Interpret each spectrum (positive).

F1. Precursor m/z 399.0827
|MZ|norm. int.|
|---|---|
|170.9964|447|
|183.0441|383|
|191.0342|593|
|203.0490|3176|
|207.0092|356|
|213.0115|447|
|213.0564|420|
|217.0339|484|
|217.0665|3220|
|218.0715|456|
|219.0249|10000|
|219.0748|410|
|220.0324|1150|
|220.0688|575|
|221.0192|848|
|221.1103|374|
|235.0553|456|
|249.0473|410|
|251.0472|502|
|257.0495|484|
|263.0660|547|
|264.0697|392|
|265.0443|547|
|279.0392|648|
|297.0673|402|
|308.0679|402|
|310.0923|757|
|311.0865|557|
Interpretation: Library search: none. Candidate ion formulas, none certain: C19H15N2O8+ (97% of fragment height). Observed at 0.2 min.

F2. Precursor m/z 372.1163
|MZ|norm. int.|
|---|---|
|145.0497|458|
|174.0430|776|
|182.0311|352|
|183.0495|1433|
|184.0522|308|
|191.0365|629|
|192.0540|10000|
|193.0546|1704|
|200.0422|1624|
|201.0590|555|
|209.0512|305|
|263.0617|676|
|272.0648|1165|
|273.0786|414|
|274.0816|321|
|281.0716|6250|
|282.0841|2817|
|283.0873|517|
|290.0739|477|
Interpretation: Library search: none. Formula: undetermined. Precursor loses C6H12O6 to 192.0540. Observed at 0.2 min.

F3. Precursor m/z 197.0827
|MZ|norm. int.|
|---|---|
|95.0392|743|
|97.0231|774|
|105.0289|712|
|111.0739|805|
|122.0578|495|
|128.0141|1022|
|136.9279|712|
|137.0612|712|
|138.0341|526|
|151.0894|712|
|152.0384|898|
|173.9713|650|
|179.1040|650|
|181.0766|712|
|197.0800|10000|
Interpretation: Ion formula probably C10H13O4+. May be an in-source fragment. Observed at 0.8 min.

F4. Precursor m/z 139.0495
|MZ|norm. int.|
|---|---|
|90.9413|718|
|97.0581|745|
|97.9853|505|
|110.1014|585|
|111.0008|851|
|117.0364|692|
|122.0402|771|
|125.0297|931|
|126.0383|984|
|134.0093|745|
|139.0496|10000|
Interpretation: Ion formula probably C6H7N2O2+. A better scan would help confirm this. Observed at 2.0 min.

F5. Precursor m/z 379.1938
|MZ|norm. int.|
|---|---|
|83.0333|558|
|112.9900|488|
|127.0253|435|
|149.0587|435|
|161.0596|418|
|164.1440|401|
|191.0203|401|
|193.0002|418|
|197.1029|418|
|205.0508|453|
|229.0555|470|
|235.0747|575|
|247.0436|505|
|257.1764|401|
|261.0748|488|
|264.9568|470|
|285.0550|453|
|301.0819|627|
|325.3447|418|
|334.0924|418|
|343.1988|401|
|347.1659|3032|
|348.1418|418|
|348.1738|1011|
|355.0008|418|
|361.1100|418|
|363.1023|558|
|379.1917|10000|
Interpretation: Ion formula probably C15H32NaO9+. Another ion of the same compound would help confirm this. Observed at 2.4 min.

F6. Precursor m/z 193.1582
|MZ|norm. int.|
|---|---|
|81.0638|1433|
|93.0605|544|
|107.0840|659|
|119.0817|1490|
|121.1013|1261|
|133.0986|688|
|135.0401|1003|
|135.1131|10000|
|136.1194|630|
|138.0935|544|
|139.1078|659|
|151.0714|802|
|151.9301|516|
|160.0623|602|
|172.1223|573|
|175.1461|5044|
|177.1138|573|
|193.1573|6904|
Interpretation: The ion is C13H21O+. Observed at 3.3 min.

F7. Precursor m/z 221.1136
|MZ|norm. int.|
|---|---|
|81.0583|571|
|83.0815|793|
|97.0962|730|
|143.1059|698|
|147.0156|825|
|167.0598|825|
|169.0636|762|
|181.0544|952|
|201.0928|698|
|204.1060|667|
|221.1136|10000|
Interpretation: Ion formula probably C11H18NaO3+. Another ion of the same compound would help confirm this. Observed at 3.3 min.

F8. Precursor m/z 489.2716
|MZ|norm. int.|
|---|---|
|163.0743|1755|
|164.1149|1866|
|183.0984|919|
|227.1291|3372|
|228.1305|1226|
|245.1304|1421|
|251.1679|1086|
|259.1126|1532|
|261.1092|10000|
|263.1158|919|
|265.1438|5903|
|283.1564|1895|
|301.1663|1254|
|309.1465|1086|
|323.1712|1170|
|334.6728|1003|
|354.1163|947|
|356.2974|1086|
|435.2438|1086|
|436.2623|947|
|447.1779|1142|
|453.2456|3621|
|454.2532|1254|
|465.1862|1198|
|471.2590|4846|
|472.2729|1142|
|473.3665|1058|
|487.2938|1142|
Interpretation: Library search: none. Candidate ion formulas, none certain: C28H38N2NaO4+ (81% of fragment height); C25H37N4O6+ (78% of fragment height). Precursor loses H2O to 471.2590, 2 H2O to 453.2456. Observed at 3.4 min.

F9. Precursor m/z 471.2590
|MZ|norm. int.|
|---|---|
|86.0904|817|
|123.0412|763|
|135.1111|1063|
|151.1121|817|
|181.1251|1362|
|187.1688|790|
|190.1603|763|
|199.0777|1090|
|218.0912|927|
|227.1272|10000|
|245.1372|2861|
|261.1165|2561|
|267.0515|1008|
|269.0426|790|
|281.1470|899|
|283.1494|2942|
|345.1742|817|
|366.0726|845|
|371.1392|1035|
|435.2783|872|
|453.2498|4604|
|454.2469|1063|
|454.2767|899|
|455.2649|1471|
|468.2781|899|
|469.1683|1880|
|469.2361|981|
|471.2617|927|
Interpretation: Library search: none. Formula: undetermined. Precursor loses H2O to 453.2498. Small ions: 135.1111 C5H15N2O2+. Observed at 3.7 min.

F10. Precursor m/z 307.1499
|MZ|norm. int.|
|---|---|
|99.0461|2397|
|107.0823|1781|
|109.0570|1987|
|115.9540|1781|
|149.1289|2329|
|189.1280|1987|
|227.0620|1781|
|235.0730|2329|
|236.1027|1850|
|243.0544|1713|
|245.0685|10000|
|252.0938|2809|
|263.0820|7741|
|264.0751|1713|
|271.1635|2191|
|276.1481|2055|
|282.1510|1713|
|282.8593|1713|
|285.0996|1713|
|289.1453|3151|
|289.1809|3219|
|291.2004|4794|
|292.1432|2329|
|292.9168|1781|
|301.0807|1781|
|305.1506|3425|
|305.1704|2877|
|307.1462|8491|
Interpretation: Ion formula probably C15H24NaO5+. The call may need more than this one scan. Observed at 3.9 min.

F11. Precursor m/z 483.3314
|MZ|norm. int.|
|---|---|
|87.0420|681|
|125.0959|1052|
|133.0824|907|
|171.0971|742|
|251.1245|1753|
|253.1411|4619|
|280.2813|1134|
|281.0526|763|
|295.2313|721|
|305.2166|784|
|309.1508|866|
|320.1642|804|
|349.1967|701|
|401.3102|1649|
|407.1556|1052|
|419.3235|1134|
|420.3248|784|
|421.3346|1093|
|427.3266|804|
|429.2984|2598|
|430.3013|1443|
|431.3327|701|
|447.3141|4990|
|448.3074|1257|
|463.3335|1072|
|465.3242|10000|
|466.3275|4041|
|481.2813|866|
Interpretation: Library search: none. Candidate ion formulas, none certain: C28H43N4O3+ (74% of fragment height). Precursor loses 3 H2O to 429.2984. Small ions: 87.0420 C4H7O2+. Observed at 4.3 min.

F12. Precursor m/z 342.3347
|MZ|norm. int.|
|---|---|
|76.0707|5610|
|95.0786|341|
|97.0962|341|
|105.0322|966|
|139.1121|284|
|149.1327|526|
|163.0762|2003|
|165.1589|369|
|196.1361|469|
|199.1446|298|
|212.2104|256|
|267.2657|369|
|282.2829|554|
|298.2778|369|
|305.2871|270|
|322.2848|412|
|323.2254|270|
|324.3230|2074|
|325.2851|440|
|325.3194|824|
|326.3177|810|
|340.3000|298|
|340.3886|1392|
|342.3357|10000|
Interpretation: Likely formula C21H43NO2 ([M+H]+, ion C21H44NO2+). Observed at 5.4 min.

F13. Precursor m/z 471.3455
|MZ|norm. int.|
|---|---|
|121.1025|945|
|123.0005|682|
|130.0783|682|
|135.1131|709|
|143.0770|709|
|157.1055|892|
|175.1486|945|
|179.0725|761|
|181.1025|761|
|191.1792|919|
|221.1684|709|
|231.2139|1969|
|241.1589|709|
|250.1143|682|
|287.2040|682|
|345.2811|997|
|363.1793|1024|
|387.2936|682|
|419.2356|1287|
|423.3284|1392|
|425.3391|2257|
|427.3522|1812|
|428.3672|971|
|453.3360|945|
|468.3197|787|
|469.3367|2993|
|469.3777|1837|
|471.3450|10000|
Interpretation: Ion formula probably C30H47O4+. Observed at 5.7 min.

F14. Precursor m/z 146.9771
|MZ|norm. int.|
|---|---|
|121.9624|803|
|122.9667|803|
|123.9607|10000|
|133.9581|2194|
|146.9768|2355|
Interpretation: Likely inorganic or metal-containing ion. Estimated probability 0.80. Observed at 6.2 min.

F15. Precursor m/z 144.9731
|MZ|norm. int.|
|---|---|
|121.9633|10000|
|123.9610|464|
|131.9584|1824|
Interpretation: Likely inorganic or metal-containing ion. Estimated probability 0.80. Observed at 6.2 min.

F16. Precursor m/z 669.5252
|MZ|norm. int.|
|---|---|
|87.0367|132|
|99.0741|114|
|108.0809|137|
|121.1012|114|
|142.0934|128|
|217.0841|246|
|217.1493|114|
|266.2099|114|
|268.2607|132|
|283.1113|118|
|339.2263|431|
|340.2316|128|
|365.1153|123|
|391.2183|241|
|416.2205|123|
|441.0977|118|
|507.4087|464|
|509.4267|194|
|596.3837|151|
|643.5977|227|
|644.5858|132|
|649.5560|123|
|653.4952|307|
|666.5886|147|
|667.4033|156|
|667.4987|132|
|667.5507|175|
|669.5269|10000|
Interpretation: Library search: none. Formula: undetermined. Small ions: 121.1012 C9H13+, 108.0809 C7H10N+. Observed at 6.9 min.

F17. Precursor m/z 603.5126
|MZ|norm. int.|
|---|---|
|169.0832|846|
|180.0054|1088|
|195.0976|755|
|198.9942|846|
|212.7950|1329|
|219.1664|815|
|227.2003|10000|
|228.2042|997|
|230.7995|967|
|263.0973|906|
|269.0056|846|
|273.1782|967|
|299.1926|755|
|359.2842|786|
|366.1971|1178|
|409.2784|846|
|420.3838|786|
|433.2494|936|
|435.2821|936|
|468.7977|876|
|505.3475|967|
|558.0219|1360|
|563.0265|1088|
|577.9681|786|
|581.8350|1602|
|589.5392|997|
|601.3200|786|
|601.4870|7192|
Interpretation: Ion formula probably C35H71O7+. A better scan would help confirm this. Observed at 6.9 min.

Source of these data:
Organism or sample type: Homo sapiens
Acquired on: maXis
Study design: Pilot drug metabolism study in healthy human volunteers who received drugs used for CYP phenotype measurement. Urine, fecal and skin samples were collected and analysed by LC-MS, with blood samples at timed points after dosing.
Sample: material: skin; clinical group: healthy
Title: DrugMetabolism
